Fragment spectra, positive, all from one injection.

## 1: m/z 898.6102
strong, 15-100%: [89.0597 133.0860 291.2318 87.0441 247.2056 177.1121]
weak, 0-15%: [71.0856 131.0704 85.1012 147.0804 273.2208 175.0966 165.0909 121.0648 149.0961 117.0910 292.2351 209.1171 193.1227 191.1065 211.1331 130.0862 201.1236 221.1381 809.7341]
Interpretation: Tentatively CCCCCCCCCc1ccc(OCCOCCOCCOCCOCCOCCOCCOCCOCCOCCOCCOCCOCCOCCOCCO)cc1 or a related isomer (C45H84O16, [M+NH4]+). Confidence 0.52. Retention time: 799 s.
Assigned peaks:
71.0856: C5H11+
85.1012: C6H13+
87.0441: C4H7O2+
89.0597: C4H9O2+
117.0910: C6H13O2+
121.0648: C8H9O+
131.0704: C6H11O3+
133.0860: C6H13O3+
147.0804: C10H11O+
149.0961: C10H13O+
165.0909: C10H13O2+
175.0966: C8H15O4+
177.1121: C8H17O4+
191.1065: C12H15O2+
193.1227: C12H17O2+
209.1171: C12H17O3+
211.1331: C12H19O3+
247.2056: C17H27O+
273.2208: C19H29O+
291.2318: C19H31O2+
Structure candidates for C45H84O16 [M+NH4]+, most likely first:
CCCCCCCCCc1ccc(OCCOCCOCCOCCOCCOCCOCCOCCOCCOCCOCCOCCOCCOCCOCCO)cc1 (39%)
CCC(C)CCC(CC)c1ccc(OCCOCCOCCOCCOCCOCCOCCOCCOCCOCCOCCOCCOCCOCCOCCO)cc1 (4%)
none of these (57%)

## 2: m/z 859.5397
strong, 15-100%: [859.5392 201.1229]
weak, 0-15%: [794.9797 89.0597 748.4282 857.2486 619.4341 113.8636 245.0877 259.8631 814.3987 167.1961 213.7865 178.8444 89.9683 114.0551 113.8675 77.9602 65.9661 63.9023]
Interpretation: Ion formula C43H80NaO15+; adduct and structure open. This ion alone may not settle the call. Retention time: 801 s.

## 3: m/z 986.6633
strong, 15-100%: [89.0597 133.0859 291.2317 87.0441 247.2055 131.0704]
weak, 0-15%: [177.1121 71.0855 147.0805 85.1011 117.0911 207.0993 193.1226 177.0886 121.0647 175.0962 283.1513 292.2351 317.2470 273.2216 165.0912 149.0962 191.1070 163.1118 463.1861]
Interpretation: Tentatively CCCCCCCCCc1ccc(OCCOCCOCCOCCOCCOCCOCCOCCOCCOCCOCCOCCOCCOCCOCCOCCOCCO)cc1 (C49H92O18, [M+NH4]+). Confidence 0.59. Retention time: 795 s.
Assigned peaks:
71.0855: C5H11+
85.1011: C6H13+
87.0441: C4H7O2+
89.0597: C4H9O2+
117.0911: C6H13O2+
121.0647: C8H9O+
131.0704: C6H11O3+
133.0859: C6H13O3+
147.0805: C10H11O+
175.0962: C8H15O4+
177.1121: C8H17O4+
193.1226: C12H17O2+
247.2055: C17H27O+
291.2317: C19H31O2+
Structure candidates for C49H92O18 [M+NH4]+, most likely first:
CCCCCCCCCc1ccc(OCCOCCOCCOCCOCCOCCOCCOCCOCCOCCOCCOCCOCCOCCOCCOCCOCCO)cc1 (59%)
none of these (41%)

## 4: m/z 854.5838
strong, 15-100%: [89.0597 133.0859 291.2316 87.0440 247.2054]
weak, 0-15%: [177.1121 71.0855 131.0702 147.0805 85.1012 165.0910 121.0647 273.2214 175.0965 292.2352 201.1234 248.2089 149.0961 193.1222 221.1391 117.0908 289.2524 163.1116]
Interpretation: Tentatively CCCCCCCCCc1ccc(OCCOCCOCCOCCOCCOCCOCCOCCOCCOCCOCCOCCOCCOCCO)cc1 or a related isomer (C43H80O15, [M+NH4]+). Class: Phenol ethers. Confidence 0.52. Retention time: 801 s.
Assigned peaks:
71.0855: C5H11+
85.1012: C6H13+
87.0440: C4H7O2+
89.0597: C4H9O2+
121.0647: C8H9O+
131.0702: C6H11O3+
133.0859: C6H13O3+
147.0805: C10H11O+
149.0961: C10H13O+
165.0910: C10H13O2+
175.0965: C8H15O4+
177.1121: C8H17O4+
247.2054: C17H27O+
273.2214: C19H29O+
291.2316: C19H31O2+
Structure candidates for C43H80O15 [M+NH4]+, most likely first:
CCCCCCCCCc1ccc(OCCOCCOCCOCCOCCOCCOCCOCCOCCOCCOCCOCCOCCOCCO)cc1 (33%)
CCC(C)CCC(CC)c1ccc(OCCOCCOCCOCCOCCOCCOCCOCCOCCOCCOCCOCCOCCOCCO)cc1 (6%)
CCCCCCC(C)(C)c1ccc(OCCOCCOCCOCCOCCOCCOCCOCCOCCOCCOCCOCCOCCOCCO)cc1 (4%)
none of these (57%)

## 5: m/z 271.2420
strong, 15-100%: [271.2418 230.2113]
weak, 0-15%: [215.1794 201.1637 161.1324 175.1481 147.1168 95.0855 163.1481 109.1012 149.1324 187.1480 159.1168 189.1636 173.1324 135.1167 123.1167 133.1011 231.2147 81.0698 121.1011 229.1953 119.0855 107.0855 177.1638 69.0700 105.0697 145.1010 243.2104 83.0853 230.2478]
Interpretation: Ion formula C20H31+; adduct and structure open. Confidence 1.00. Retention time: 793 s.
Assigned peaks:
81.0698: C6H9+
95.0855: C7H11+
107.0855: C8H11+
109.1012: C8H13+
119.0855: C9H11+
121.1011: C9H13+
123.1167: C9H15+
133.1011: C10H13+
135.1167: C10H15+
147.1168: C11H15+
149.1324: C11H17+
159.1168: C12H15+
161.1324: C12H17+
163.1481: C12H19+
173.1324: C13H17+
175.1481: C13H19+
177.1638: C13H21+
187.1480: C14H19+
189.1636: C14H21+
201.1637: C15H21+
215.1794: C16H23+
229.1953: C17H25+
271.2418: precursor

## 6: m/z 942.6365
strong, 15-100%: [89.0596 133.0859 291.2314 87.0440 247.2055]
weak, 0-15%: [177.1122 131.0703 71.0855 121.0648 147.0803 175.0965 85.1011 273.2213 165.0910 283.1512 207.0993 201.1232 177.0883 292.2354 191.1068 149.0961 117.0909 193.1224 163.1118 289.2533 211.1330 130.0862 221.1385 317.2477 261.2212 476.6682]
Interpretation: Tentatively CCCCCCCCCc1ccc(OCCOCCOCCOCCOCCOCCOCCOCCOCCOCCOCCOCCOCCOCCOCCOCCO)cc1 or a related isomer (C47H88O17, [M+NH4]+). Confidence 0.52. Retention time: 796 s.
Assigned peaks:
71.0855: C5H11+
85.1011: C6H13+
87.0440: C4H7O2+
89.0596: C4H9O2+
121.0648: C8H9O+
131.0703: C6H11O3+
133.0859: C6H13O3+
147.0803: C10H11O+
165.0910: C10H13O2+
175.0965: C8H15O4+
177.1122: C8H17O4+
191.1068: C12H15O2+
247.2055: C17H27O+
273.2213: C19H29O+
291.2314: C19H31O2+
Structure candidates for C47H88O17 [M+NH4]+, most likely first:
CCCCCCCCCc1ccc(OCCOCCOCCOCCOCCOCCOCCOCCOCCOCCOCCOCCOCCOCCOCCOCCO)cc1 (37%)
CCCCCCC(C)(C)c1ccc(OCCOCCOCCOCCOCCOCCOCCOCCOCCOCCOCCOCCOCCOCCOCCOCCO)cc1 (7%)
CCCCCC(C)(CC)c1ccc(OCCOCCOCCOCCOCCOCCOCCOCCOCCOCCOCCOCCOCCOCCOCCOCCO)cc1 (6%)
CCCC(C)(CC(C)C)c1ccc(OCCOCCOCCOCCOCCOCCOCCOCCOCCOCCOCCOCCOCCOCCOCCOCCO)cc1 (6%)
none of these (44%)

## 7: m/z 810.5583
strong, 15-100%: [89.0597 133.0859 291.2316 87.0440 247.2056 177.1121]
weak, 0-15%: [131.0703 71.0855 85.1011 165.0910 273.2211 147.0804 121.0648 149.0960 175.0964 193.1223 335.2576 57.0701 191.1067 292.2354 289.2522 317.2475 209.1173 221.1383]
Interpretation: Tentatively CCCCCCCCCc1ccc(OCCOCCOCCOCCOCCOCCOCCOCCOCCOCCOCCOCCOCCO)cc1 or a related isomer (C41H76O14, [M+NH4]+). Confidence 0.52. Retention time: 803 s.
Assigned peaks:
57.0701: C4H9+
71.0855: C5H11+
85.1011: C6H13+
87.0440: C4H7O2+
89.0597: C4H9O2+
121.0648: C8H9O+
131.0703: C6H11O3+
133.0859: C6H13O3+
147.0804: C10H11O+
149.0960: C10H13O+
165.0910: C10H13O2+
175.0964: C8H15O4+
177.1121: C8H17O4+
191.1067: C12H15O2+
193.1223: C12H17O2+
247.2056: C17H27O+
273.2211: C19H29O+
291.2316: C19H31O2+
335.2576: C21H35O3+
Structure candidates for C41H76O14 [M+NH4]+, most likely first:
CCCCCCCCCc1ccc(OCCOCCOCCOCCOCCOCCOCCOCCOCCOCCOCCOCCOCCO)cc1 (23%)
CCCCCCC(C)(C)c1ccc(OCCOCCOCCOCCOCCOCCOCCOCCOCCOCCOCCOCCOCCO)cc1 (5%)
CCC(C)CCC(CC)c1ccc(OCCOCCOCCOCCOCCOCCOCCOCCOCCOCCOCCOCCOCCO)cc1 (5%)
CCCCCC(C)(CC)c1ccc(OCCOCCOCCOCCOCCOCCOCCOCCOCCOCCOCCOCCOCCO)cc1 (3%)
none of these (64%)

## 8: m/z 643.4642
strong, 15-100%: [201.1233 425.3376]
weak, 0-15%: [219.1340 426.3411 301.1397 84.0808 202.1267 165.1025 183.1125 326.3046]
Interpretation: C33H63N4O8+; most likely C33H62N4O8 as [M+H]+. No structure assigned. Class: Fatty Acyls. Confidence 0.84. Retention time: 787 s.
Assigned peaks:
84.0808: C5H10N+
201.1233: C9H17N2O3+
219.1340: C9H19N2O4+
301.1397: C13H21N2O6+
425.3376: C24H45N2O4+
Structure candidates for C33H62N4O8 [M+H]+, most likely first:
CC(C)CCCCCCCCCCCC(=O)N(O)CCCCCNC(=O)CCC(=O)N(O)CCCCCNC(=O)CCC(=O)O (in silico) (16%)
none of these (84%)

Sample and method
Source: Micromonospora chokoriensis
MS platform: Q Exactive
Preparation in this study: Bligh and Dyer liquid-liquid extraction of agar-grown cultures; dried lower layer reconstituted in methanol; LC-MS/MS on Q Exactive.
Sample metadata: medium: A1 agar; method: Q Exactive; extract: Bligh and Dyer extraction, lower layer, methanol reconstituted
Data set: Micromonospora DesFerrioxamines
